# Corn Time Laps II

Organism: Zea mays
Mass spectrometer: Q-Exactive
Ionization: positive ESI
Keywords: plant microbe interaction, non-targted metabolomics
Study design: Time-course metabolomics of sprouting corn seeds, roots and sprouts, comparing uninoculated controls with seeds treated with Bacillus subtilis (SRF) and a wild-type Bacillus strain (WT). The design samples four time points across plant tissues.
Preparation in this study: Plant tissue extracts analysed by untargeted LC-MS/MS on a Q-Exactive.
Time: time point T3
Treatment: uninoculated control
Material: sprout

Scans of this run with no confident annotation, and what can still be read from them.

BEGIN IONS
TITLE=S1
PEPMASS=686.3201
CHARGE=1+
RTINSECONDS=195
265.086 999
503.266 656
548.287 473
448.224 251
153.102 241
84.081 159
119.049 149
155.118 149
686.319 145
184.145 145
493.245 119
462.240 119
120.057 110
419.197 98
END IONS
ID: By mass alone: 155.118 C8H15N2O+, 153.102 C8H13N2O+, 84.081 C5H10N+.

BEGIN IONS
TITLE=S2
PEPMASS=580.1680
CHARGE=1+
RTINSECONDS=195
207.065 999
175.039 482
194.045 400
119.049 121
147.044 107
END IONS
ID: Ion formula probably C26H30NO14+. Class: Cinnamic acids and derivatives. Confidence 0.90.
Fragment ions: 119.049 C8H7O+ | 147.044 C9H7O2+ | 175.039 C10H7O3+ | 194.045 C9H8NO4+ | 207.065 C11H11O4+

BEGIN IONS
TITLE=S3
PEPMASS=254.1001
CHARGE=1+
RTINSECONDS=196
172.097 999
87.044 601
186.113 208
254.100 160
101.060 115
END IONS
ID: Tentatively 2-[acetyl(2-acetyloxyethyl)amino]ethyl acetate, CC(=O)OCCN(CCOC(C)=O)C(C)=O (C10H17NO5, [M+Na]+). Class: Carboxylic acids and derivatives. Confidence 0.65.
Possible structures for C10H17NO5 [M+Na]+ (probability): 2-[acetyl(2-acetyloxyethyl)amino]ethyl acetate, CC(=O)OCCN(CCOC(C)=O)C(C)=O (0.65) | something else (0.35)
Fragment ions: 87.044 C4H7O2+ | 101.060 C5H9O2+ | 172.097 C8H14NO3+ (C2H3NaO2 lost) | 186.113 C9H16NO3+ (CHNaO2 lost) | 254.100 precursor

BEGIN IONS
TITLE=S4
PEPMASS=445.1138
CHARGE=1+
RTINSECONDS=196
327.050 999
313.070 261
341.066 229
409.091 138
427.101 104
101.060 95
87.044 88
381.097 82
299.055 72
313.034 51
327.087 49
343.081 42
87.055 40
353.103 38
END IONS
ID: Ion C22H21O10+, likely [M+H]+ of C22H20O10; structure open. Confidence 0.78.
Fragment ions: 87.044 C4H7O2+ | 101.060 C5H9O2+ | 299.055 C16H11O6+ | 313.034 C16H9O7+ | 313.070 C17H13O6+ | 327.050 C17H11O7+ | 327.087 C18H15O6+ | 341.066 C18H13O7+ | 343.081 C18H15O7+ | 381.097 C21H17O7+ (CH2O2 + H2O lost) | 409.091 C22H17O8+ (2 H2O lost) | 427.101 C22H19O9+ (H2O lost)

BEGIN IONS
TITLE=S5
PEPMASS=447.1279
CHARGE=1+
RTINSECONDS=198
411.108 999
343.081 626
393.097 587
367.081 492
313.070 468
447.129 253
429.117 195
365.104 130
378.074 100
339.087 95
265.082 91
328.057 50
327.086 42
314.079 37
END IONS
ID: [M+H]+ of C22H22O10; a weak lead is COc1cc(-c2cc(=O)c3c(O)c(C4OC(C)C(O)C(O)C4O)c(O)cc3o2)ccc1O or something close to it. Class: Flavonoids. Confidence 0.53.
Fragment ions: 313.070 C17H13O6+ | 327.086 C18H15O6+ | 339.087 C19H15O6+ | 343.081 C18H15O7+ | 365.104 C21H17O6+ (CH6O4 lost) | 367.081 C20H15O7+ (C2H8O3 lost) | 378.074 C21H14O7+• | 393.097 C22H17O7+ (3 H2O lost) | 411.108 C22H19O8+ (2 H2O lost) | 429.117 C22H21O9+ (H2O lost) | 447.129 precursor

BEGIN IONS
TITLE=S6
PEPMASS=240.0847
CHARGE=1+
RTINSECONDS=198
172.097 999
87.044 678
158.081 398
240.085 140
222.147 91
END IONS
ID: By mass alone: 172.097 C8H14NO3+, 158.081 C7H12NO3+, 87.044 C4H7O2+. Tentative formulas, best first: C9H15NNaO5+ (score 0.10, explains 82%).

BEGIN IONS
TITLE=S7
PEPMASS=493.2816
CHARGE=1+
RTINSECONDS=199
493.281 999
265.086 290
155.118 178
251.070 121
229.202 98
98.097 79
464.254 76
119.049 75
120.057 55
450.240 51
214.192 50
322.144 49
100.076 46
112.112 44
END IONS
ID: [M+H]+ of C28H36N4O4; a weak lead is O=C1C2c3cc(ccc3OC2c2ccc(O)cc2)C2CC(O)=NCCCN1CCCCNCCCN2 or something close to it. Confidence 0.52.
Possible structures for C28H36N4O4 [M+H]+ (probability): O=C1C2c3cc(ccc3OC2c2ccc(O)cc2)C2CC(O)=NCCCN1CCCCNCCCN2 (0.35) | O=C1CC2NCCCNCCCCN(CCCN1)C(=O)C=Cc1ccc(O)c(c1)Oc1ccc2cc1 (0.12) | O=C1CC2NCCCNCCCCN(CCCN1)C(=O)C1c3c(cccc32)OC1c1ccc(O)cc1 (0.11) | O=C1CC2NCCCCNCCCN(CCCN1)C(=O)C1c3cc2ccc3OC1c1ccc(O)cc1 (0.06) | something else (0.36)
Fragment ions: 98.097 C6H12N+ | 100.076 C5H10NO+ | 112.112 C7H14N+ | 119.049 C8H7O+ | 120.057 C8H8O+• | 155.118 C8H15N2O+ | 214.192 C11H24N3O+ | 229.202 C11H25N4O+ | 251.070 C16H11O3+ | 265.086 C17H13O3+ | 322.144 C20H20NO3+ | 450.240 C26H32N3O4+ (C2H5N lost) | 464.254 C27H34N3O4+ (CH3N lost) | 493.281 precursor

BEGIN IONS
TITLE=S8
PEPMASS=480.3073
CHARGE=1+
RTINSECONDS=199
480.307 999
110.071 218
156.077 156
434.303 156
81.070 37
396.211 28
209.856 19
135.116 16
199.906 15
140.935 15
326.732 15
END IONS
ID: Mass differences fit CH2O2 to 434.303. Tentative formulas, best first: C25H42N3O6+ (score 0.60, explains 78%). Top candidate: [M+H]+ of C25H41N3O6. Under C25H42N3O6+: fragment formulas: 434.303 C24H40N3O4+, 396.211 C19H30N3O6+, 156.077 C6H10N3O2+, 135.116 C10H15+, 110.071 C5H8N3+, 81.070 C6H9+.
